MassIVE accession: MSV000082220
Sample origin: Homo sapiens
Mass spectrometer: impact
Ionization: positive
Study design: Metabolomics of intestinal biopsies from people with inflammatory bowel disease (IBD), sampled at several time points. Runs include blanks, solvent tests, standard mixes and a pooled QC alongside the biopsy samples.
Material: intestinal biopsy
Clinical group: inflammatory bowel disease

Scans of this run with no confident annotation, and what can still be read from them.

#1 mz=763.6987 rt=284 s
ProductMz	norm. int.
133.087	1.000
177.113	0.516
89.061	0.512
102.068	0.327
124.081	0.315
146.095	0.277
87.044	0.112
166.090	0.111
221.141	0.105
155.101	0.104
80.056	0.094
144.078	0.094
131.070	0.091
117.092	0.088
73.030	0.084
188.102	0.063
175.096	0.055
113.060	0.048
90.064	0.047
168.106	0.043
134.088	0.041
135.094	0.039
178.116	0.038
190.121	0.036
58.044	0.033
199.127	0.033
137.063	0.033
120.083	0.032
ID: Low-mass fragments fit 89.061 C4H9O2+, 87.044 C4H7O2+, 73.030 C3H5O2+. Possible markers: 89.061 (polyethylene glycol unit).

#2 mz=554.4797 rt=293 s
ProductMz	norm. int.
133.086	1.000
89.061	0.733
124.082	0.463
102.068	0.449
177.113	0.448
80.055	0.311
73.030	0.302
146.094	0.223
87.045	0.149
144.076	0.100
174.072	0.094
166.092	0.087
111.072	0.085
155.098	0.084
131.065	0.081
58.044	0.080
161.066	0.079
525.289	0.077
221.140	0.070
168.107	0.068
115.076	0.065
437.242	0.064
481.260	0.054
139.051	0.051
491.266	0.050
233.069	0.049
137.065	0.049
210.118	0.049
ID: Low-mass fragments fit 115.076 C6H11O2+, 89.061 C4H9O2+, 87.045 C4H7O2+. Possible markers: 89.061 (polyethylene glycol unit).

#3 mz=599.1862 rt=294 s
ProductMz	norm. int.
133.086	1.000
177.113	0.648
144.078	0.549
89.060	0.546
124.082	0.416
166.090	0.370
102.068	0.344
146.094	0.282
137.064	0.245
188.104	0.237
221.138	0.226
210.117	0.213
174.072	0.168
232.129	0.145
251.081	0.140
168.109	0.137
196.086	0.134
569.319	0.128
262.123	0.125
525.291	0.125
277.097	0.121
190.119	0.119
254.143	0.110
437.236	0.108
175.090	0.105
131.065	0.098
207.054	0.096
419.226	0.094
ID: Low-mass fragments fit 89.060 C4H9O2+. Possible markers: 89.060 (polyethylene glycol unit).

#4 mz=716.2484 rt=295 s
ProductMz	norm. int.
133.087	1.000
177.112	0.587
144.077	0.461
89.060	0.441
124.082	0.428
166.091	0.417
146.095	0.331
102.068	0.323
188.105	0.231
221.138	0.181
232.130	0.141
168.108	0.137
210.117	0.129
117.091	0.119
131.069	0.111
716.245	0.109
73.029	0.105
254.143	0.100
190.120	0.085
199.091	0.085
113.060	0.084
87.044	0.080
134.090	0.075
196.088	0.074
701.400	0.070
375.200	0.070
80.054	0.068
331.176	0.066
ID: Low-mass fragments fit 89.060 C4H9O2+, 87.044 C4H7O2+, 73.029 C3H5O2+. Possible markers: 89.060 (polyethylene glycol unit).

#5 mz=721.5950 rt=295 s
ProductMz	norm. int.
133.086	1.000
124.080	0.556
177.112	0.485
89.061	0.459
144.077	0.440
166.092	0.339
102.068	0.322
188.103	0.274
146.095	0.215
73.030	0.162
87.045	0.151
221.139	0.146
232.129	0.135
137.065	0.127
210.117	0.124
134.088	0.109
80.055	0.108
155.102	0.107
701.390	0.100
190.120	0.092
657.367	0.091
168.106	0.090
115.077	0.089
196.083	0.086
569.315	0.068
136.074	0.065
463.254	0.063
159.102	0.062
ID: Low-mass fragments fit 115.077 C6H11O2+, 89.061 C4H9O2+, 87.045 C4H7O2+. Possible markers: 89.061 (polyethylene glycol unit).

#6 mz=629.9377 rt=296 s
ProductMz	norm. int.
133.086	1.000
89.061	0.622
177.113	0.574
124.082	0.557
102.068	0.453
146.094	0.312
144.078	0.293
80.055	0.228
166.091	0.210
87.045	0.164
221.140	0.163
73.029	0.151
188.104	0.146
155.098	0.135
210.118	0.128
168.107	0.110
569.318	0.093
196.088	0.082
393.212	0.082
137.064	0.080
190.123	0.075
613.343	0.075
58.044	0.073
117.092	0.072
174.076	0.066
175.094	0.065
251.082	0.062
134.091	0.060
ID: Low-mass fragments fit 117.092 C6H13O2+, 89.061 C4H9O2+, 87.045 C4H7O2+, 73.029 C3H5O2+. Possible markers: 89.061 (polyethylene glycol unit).
